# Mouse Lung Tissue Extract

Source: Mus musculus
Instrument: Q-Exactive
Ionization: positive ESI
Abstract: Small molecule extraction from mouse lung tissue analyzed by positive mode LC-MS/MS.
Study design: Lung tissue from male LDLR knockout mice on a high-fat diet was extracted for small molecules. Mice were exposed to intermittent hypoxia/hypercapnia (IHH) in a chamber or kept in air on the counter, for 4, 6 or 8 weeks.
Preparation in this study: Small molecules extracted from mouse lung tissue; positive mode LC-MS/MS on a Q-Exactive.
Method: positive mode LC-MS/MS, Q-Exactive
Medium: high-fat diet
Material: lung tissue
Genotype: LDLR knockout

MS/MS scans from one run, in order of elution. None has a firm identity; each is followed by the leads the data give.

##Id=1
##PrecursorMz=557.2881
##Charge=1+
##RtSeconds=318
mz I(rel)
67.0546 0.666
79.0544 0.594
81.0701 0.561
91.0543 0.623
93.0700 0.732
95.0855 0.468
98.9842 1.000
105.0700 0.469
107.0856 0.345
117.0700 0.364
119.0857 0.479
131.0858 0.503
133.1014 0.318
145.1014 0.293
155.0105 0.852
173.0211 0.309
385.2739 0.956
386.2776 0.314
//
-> A weak lead: LPG 22:6, C28H45O9P, [M+H]+.
Fragment ions: 67.0546 C5H7+ | 79.0544 C6H7+ | 81.0701 C6H9+ | 91.0543 C7H7+ | 93.0700 C7H9+ | 95.0855 C7H11+ | 98.9842 H4O4P+ | 105.0700 C8H9+ | 107.0856 C8H11+ | 117.0700 C9H9+ | 119.0857 C9H11+ | 131.0858 C10H11+ | 133.1014 C10H13+ | 145.1014 C11H13+ | 155.0105 C3H8O5P+ | 173.0211 C3H10O6P+

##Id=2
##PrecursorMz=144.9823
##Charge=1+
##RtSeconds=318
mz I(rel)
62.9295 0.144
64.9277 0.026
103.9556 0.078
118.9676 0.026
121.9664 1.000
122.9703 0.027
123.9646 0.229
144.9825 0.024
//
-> Likely inorganic or metal-containing ion.

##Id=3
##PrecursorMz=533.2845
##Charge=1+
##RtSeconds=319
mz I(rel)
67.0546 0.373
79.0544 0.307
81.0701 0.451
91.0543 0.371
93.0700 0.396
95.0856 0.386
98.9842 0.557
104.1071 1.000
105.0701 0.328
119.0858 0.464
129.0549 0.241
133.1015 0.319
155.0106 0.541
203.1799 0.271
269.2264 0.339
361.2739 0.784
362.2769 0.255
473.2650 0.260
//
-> Neutral losses: C2H4O2 to 473.2650. By mass alone: 133.1015 C10H13+, 119.0858 C9H11+, 105.0701 C8H9+, 104.1071 C5H14NO+, 95.0856 C7H11+, 93.0700 C7H9+, 91.0543 C7H7+, 81.0701 C6H9+, 79.0544 C6H7+, 67.0546 C5H7+.

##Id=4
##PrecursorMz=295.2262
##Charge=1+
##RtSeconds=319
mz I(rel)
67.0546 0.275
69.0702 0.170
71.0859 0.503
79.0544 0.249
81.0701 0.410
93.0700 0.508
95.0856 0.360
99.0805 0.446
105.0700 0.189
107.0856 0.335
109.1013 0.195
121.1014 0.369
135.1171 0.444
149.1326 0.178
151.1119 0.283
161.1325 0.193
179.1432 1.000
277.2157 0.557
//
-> A weak lead: FA 18:3;O, C18H30O3, [M+H]+.
Fragment ions: 67.0546 C5H7+ | 69.0702 C5H9+ | 71.0859 C5H11+ | 79.0544 C6H7+ | 81.0701 C6H9+ | 93.0700 C7H9+ | 95.0856 C7H11+ | 99.0805 C6H11O+ | 105.0700 C8H9+ | 107.0856 C8H11+ | 109.1013 C8H13+ | 121.1014 C9H13+ | 135.1171 C10H15+ | 149.1326 C11H17+ | 151.1119 C10H15O+ | 161.1325 C12H17+ | 179.1432 C12H19O+ | 277.2157 C18H29O2+ (H2O lost)

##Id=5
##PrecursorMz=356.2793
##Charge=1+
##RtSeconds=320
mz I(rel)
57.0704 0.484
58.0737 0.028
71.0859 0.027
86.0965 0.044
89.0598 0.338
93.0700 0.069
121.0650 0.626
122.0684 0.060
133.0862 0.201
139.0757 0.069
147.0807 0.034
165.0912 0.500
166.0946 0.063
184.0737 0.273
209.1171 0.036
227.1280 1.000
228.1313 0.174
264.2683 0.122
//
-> [M+NH4]+ of C20H34O4, probably CC(C)(C)CC(C)(C)c1ccc(OCCOCCOCCO)cc1. Class: Benzene and substituted derivatives.
Fragment ions: 57.0704 C4H9+ | 93.0700 C7H9+ | 121.0650 C8H9O+ | 139.0757 C8H11O2+ | 165.0912 C10H13O2+ | 184.0737 C9H12O4+• | 227.1280 C12H19O4+ | 264.2683 C18H34N+ (C2H4O4 lost)
Possible structures for C20H34O4 [M+NH4]+ (probability): CC(C)(C)CC(C)(C)c1ccc(OCCOCCOCCO)cc1 (0.71) | none of these (0.29)

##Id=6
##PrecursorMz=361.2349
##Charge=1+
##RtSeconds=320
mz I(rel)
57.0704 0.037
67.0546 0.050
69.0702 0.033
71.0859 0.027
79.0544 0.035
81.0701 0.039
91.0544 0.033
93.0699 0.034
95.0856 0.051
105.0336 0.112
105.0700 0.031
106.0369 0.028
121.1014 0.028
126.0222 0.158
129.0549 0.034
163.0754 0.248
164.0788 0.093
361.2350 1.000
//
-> Best ion formula, uncertain: C20H34NaO4+.
Fragment ions: 57.0704 C4H9+ | 67.0546 C5H7+ | 69.0702 C5H9+ | 71.0859 C5H11+ | 79.0544 C6H7+ | 81.0701 C6H9+ | 91.0544 C7H7+ | 93.0699 C7H9+ | 95.0856 C7H11+ | 105.0336 C7H5O+ | 105.0700 C8H9+ | 121.1014 C9H13+ | 129.0549 C6H9O3+ | 163.0754 C10H11O2+ | 361.2350 precursor

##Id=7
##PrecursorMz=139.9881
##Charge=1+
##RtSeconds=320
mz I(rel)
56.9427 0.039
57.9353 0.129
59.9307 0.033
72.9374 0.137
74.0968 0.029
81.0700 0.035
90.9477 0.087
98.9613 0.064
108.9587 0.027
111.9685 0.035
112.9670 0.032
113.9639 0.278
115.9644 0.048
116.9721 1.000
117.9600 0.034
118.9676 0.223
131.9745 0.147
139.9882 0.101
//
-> Likely inorganic or metal-containing ion.

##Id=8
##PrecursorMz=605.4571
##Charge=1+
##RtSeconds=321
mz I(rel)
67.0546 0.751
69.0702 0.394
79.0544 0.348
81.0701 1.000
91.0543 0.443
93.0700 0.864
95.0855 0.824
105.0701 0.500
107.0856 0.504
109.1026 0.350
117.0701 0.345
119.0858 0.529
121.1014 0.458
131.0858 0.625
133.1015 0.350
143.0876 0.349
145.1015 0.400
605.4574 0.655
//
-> Best ion formula, uncertain: C40H61O4+.
Fragment ions: 67.0546 C5H7+ | 69.0702 C5H9+ | 79.0544 C6H7+ | 81.0701 C6H9+ | 91.0543 C7H7+ | 93.0700 C7H9+ | 95.0855 C7H11+ | 105.0701 C8H9+ | 107.0856 C8H11+ | 117.0701 C9H9+ | 119.0858 C9H11+ | 121.1014 C9H13+ | 131.0858 C10H11+ | 133.1015 C10H13+ | 145.1015 C11H13+ | 605.4574 precursor

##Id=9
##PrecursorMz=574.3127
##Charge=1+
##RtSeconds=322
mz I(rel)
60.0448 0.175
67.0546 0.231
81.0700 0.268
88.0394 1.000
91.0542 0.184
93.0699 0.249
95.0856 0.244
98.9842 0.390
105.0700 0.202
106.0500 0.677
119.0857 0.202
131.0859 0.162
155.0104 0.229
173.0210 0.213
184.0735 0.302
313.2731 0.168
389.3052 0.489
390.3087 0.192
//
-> A weak lead: LPS 22:4, C28H48NO9P, [M+H]+.
Fragment ions: 60.0448 C2H6NO+ | 67.0546 C5H7+ | 81.0700 C6H9+ | 88.0394 C3H6NO2+ | 91.0542 C7H7+ | 93.0699 C7H9+ | 95.0856 C7H11+ | 98.9842 H4O4P+ | 105.0700 C8H9+ | 106.0500 C3H8NO3+ | 119.0857 C9H11+ | 131.0859 C10H11+ | 155.0104 C3H8O5P+ | 173.0210 C3H10O6P+ | 184.0735 C5H15NO4P+ | 313.2731 C19H37O3+ | 389.3052 C25H41O3+

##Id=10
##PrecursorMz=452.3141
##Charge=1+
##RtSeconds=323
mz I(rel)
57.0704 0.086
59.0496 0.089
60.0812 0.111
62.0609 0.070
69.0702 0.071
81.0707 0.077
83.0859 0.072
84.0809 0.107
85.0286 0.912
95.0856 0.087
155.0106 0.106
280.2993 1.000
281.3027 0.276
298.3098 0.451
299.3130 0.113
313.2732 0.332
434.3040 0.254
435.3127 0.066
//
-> A weak lead: LPE O-17:1, C22H46NO6P, [M+H]+.
Fragment ions: 57.0704 C4H9+ | 59.0496 C3H7O+ | 60.0812 C3H10N+ | 62.0609 C2H8NO+ | 69.0702 C5H9+ | 81.0707 C6H9+ | 83.0859 C6H11+ | 84.0809 C5H10N+ | 85.0286 C4H5O2+ | 95.0856 C7H11+ | 155.0106 C3H8O5P+ | 280.2993 C19H38N+ | 298.3098 C19H40NO+ | 313.2732 C19H37O3+ | 434.3040 C22H45NO5P+ (H2O lost)

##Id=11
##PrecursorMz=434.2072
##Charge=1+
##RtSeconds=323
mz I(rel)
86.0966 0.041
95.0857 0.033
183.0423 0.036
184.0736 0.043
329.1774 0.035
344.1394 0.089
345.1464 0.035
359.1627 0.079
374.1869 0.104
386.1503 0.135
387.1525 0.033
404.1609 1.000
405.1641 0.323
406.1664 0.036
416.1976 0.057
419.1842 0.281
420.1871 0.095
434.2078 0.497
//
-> Ion C25H28N3O4+, likely [M+H]+ of C25H27N3O4; structure open. A better scan would help confirm this.
Fragment ions: 86.0966 C5H12N+ | 344.1394 C21H18N3O2+ (C4H10O2 lost) | 374.1869 C23H24N3O2+ (C2H4O2 lost) | 386.1503 C23H20N3O3+ (C2H8O lost) | 404.1609 C23H22N3O4+ (C2H6 lost) | 416.1976 C25H26N3O3+ (H2O lost) | 419.1842 C24H25N3O4+• | 434.2078 precursor

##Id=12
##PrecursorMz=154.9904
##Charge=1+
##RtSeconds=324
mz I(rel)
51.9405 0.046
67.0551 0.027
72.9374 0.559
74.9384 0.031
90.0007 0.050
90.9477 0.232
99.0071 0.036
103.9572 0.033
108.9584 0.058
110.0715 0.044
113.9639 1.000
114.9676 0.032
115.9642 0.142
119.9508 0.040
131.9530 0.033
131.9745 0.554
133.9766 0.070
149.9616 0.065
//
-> Likely inorganic or metal-containing ion.

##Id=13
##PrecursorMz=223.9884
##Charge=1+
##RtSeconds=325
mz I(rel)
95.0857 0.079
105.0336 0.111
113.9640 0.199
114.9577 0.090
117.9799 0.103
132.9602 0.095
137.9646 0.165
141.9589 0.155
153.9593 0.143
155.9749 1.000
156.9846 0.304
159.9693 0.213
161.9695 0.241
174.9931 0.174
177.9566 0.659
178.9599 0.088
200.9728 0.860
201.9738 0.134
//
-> Likely inorganic or metal-containing ion.

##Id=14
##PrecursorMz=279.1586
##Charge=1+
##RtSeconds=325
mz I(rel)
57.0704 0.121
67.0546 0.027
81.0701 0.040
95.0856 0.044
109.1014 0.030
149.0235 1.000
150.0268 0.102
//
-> [M+H]+ of C16H22O4; a weak lead is Dibutyl phthalate, CCCCOC(=O)c1ccccc1C(=O)OCCCC or something close to it.
Fragment ions: 57.0704 C4H9+ | 81.0701 C6H9+ | 95.0856 C7H11+ | 149.0235 C8H5O3+
Possible structures for C16H22O4 [M+H]+ (probability): Dibutyl phthalate, CCCCOC(=O)c1ccccc1C(=O)OCCCC (0.67) | Diisobutyl phthalate, CC(C)COC(=O)c1ccccc1C(=O)OCC(C)C (0.08) | none of these (0.25)

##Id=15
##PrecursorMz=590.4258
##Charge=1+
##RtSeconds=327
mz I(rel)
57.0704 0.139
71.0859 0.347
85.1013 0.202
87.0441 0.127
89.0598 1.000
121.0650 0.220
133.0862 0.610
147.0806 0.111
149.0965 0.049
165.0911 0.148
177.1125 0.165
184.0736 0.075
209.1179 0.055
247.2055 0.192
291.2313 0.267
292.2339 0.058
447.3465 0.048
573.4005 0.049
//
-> [M+NH4]+ of C31H56O9; a weak lead is CCCCCCCCCc1ccc(OCCOCCOCCOCCOCCOCCOCCOCCO)cc1 or something close to it. Class: Phenol ethers.
Fragment ions: 57.0704 C4H9+ | 71.0859 C5H11+ | 85.1013 C6H13+ | 87.0441 C4H7O2+ | 121.0650 C8H9O+ | 147.0806 C10H11O+ | 149.0965 C10H13O+ | 165.0911 C10H13O2+ | 209.1179 C12H17O3+ | 247.2055 C17H27O+ | 291.2313 C19H31O2+ | 447.3465 C28H47O4+ | 573.4005 C31H57O9+ (NH3 lost)
Possible structures for C31H56O9 [M+NH4]+ (probability): CCCCCCCCCc1ccc(OCCOCCOCCOCCOCCOCCOCCOCCO)cc1 (0.42) | CCCCCCC(C)(C)c1ccc(OCCOCCOCCOCCOCCOCCOCCOCCO)cc1 (0.07) | CCC(C)CCC(CC)c1ccc(OCCOCCOCCOCCOCCOCCOCCOCCO)cc1 (0.03) | none of these (0.48)

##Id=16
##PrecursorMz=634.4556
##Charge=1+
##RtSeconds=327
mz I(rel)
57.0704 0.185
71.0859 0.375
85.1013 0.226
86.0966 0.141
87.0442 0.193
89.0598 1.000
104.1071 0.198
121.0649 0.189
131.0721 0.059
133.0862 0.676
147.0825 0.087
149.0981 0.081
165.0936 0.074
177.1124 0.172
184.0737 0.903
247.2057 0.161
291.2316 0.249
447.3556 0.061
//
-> By mass alone: 104.1071 C5H14NO+, 89.0598 C4H9O2+, 87.0442 C4H7O2+, 86.0966 C5H12N+, 85.1013 C6H13+, 71.0859 C5H11+, 57.0704 C4H9+.

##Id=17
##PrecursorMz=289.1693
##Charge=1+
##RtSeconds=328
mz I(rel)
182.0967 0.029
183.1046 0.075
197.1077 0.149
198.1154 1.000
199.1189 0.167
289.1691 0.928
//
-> Tentatively DTPD, Cc1ccccc1Nc1ccc(Nc2ccccc2C)cc1 (C20H20N2, [M+H]+). Class: Benzene and substituted derivatives.
Fragment ions: 197.1077 C13H13N2+ (C7H8 lost) | 198.1154 C13H14N2+• | 289.1691 precursor
Possible structures for C20H20N2 [M+H]+ (probability): DTPD, Cc1ccccc1Nc1ccc(Nc2ccccc2C)cc1 (0.68) | 1-N,4-N-bis(4-methylphenyl)benzene-1,4-diamine, Cc1ccc(Nc2ccc(Nc3ccc(C)cc3)cc2)cc1 (0.08) | 1-N,4-N-bis(3-methylphenyl)benzene-1,4-diamine, Cc1cccc(Nc2ccc(Nc3cccc(C)c3)cc2)c1 (0.03) | none of these (0.21)

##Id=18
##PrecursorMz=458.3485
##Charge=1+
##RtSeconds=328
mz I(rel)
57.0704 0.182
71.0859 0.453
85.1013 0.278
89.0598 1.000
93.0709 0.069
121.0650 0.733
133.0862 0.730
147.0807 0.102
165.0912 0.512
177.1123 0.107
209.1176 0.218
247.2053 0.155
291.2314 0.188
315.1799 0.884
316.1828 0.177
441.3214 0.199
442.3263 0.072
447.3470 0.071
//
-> [M+NH4]+ of C25H44O6; a weak lead is CCCCCCCCCc1ccc(OCCOCCOCCOCCOCCO)cc1 or something close to it. Class: Benzene and substituted derivatives.
Fragment ions: 57.0704 C4H9+ | 71.0859 C5H11+ | 85.1013 C6H13+ | 93.0709 C7H9+ | 121.0650 C8H9O+ | 147.0807 C10H11O+ | 165.0912 C10H13O2+ | 209.1176 C12H17O3+ | 247.2053 C17H27O+ | 315.1799 C16H27O6+ | 441.3214 C25H45O6+ (NH3 lost)
Possible structures for C25H44O6 [M+NH4]+ (probability): CCCCCCC(C)(C)c1ccc(OCCOCCOCCOCCOCCO)cc1 (0.28) | CCCCCCCCCc1ccc(OCCOCCOCCOCCOCCO)cc1 (0.14) | none of these (0.58)

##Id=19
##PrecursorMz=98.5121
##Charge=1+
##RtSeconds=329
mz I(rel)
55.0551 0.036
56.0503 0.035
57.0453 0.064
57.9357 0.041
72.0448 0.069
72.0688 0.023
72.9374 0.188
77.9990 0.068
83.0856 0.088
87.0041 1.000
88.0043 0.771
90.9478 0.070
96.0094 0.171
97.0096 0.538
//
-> Not annotated.

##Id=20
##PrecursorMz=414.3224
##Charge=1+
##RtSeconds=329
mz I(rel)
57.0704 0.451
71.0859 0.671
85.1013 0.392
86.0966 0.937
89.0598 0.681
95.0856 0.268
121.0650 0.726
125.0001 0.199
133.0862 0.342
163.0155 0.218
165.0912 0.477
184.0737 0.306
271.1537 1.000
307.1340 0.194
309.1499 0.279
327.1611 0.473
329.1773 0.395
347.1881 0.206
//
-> Formula candidates: C23H44NO5+ 0.48. By mass alone: 95.0856 C7H11+, 89.0598 C4H9O2+, 86.0966 C5H12N+, 85.1013 C6H13+, 71.0859 C5H11+, 57.0704 C4H9+.

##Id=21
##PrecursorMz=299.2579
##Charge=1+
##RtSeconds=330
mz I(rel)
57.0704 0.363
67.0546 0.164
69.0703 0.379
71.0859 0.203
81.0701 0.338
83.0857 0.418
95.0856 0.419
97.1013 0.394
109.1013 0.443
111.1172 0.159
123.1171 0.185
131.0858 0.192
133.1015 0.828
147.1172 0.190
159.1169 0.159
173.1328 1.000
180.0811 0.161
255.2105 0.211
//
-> Ion formula C18H35O3+; adduct and structure open.
Fragment ions: 57.0704 C4H9+ | 67.0546 C5H7+ | 69.0703 C5H9+ | 71.0859 C5H11+ | 81.0701 C6H9+ | 83.0857 C6H11+ | 95.0856 C7H11+ | 97.1013 C7H13+ | 109.1013 C8H13+ | 111.1172 C8H15+ | 123.1171 C9H15+ | 131.0858 C10H11+ | 133.1015 C10H13+ | 147.1172 C11H15+ | 159.1169 C12H15+

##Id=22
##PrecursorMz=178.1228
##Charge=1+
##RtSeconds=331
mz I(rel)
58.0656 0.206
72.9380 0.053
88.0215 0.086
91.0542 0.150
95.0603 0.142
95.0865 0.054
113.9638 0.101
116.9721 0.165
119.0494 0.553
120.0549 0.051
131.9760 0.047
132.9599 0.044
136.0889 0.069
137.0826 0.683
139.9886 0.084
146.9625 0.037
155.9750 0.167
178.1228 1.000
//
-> Ion C11H16NO+, likely [M]+ of C11H16NO; structure open.
Fragment ions: 58.0656 C3H8N+ | 91.0542 C7H7+ (C4H9NO lost) | 95.0865 C7H11+ (C4H5NO lost) | 119.0494 C8H7O+ (C3H9N lost) | 136.0889 C9H12O+• | 137.0826 C8H11NO+• | 178.1228 precursor
Possible structures for C11H16NO [M]+ (probability): (2-formylphenyl)methyl-trimethylazanium, C[N+](C)(C)Cc1ccccc1C=O (0.34) | trimethyl(phenacyl)azanium, C[N+](C)(C)CC(=O)c1ccccc1 (0.18) | (3-formylphenyl)methyl-trimethylazanium, C[N+](C)(C)Cc1cccc(C=O)c1 (0.16) | (4-formylphenyl)methyl-trimethylazanium, C[N+](C)(C)Cc1ccc(C=O)cc1 (0.05) | none of these (0.27)

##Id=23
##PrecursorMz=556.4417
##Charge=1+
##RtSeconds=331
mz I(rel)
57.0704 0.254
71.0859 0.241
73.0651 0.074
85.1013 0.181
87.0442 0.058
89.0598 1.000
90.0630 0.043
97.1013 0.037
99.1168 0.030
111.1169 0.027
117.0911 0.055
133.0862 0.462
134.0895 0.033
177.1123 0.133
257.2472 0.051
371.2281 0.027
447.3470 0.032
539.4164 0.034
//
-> [M+NH4]+ of C28H58O9; probably Octaethylene glycol monododecyl ether, CCCCCCCCCCCCOCCOCCOCCOCCOCCOCCOCCOCCO or a near isomer. Class: Organooxygen compounds.
Fragment ions: 57.0704 C4H9+ | 71.0859 C5H11+ | 73.0651 C4H9O+ | 85.1013 C6H13+ | 87.0442 C4H7O2+ | 89.0598 C4H9O2+ | 117.0911 C6H13O2+ | 133.0862 C6H13O3+ | 177.1123 C8H17O4+ | 257.2472 C16H33O2+
Possible structures for C28H58O9 [M+NH4]+ (probability): Octaethylene glycol monododecyl ether, CCCCCCCCCCCCOCCOCCOCCOCCOCCOCCOCCOCCO (0.74) | none of these (0.26)

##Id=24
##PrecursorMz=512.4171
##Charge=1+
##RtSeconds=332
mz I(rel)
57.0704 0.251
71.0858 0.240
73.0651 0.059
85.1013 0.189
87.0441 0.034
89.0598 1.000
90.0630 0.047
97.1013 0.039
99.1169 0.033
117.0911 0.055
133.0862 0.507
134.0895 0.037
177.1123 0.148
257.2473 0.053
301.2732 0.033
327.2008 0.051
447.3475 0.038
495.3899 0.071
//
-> [M+NH4]+ of C26H54O8; a weak lead is Dodecylheptaglycol, CCCCCCCCCCCCOCCOCCOCCOCCOCCOCCOCCO or something close to it. Class: Organooxygen compounds.
Fragment ions: 57.0704 C4H9+ | 71.0858 C5H11+ | 73.0651 C4H9O+ | 85.1013 C6H13+ | 89.0598 C4H9O2+ | 117.0911 C6H13O2+ | 133.0862 C6H13O3+ | 177.1123 C8H17O4+ | 257.2473 C16H33O2+ | 327.2008 C14H31O8+ | 495.3899 C26H55O8+ (NH3 lost)
Possible structures for C26H54O8 [M+NH4]+ (probability): Dodecylheptaglycol, CCCCCCCCCCCCOCCOCCOCCOCCOCCOCCOCCO (0.54) | none of these (0.46)

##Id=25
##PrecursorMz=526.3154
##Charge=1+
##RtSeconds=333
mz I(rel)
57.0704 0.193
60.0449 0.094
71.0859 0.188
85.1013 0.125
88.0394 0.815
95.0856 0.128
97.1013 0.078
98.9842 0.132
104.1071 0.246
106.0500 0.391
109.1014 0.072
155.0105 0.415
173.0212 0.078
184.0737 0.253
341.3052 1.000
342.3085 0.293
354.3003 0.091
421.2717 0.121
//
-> A weak lead: LPS 18:0, C24H48NO9P, [M+H]+.
Fragment ions: 57.0704 C4H9+ | 60.0449 C2H6NO+ | 71.0859 C5H11+ | 85.1013 C6H13+ | 88.0394 C3H6NO2+ | 95.0856 C7H11+ | 97.1013 C7H13+ | 98.9842 H4O4P+ | 104.1071 C5H14NO+ | 106.0500 C3H8NO3+ | 109.1014 C8H13+ | 155.0105 C3H8O5P+ | 173.0212 C3H10O6P+ | 184.0737 C5H15NO4P+ | 341.3052 C21H41O3+ | 354.3003 C21H40NO3+ | 421.2717 C21H42O6P+
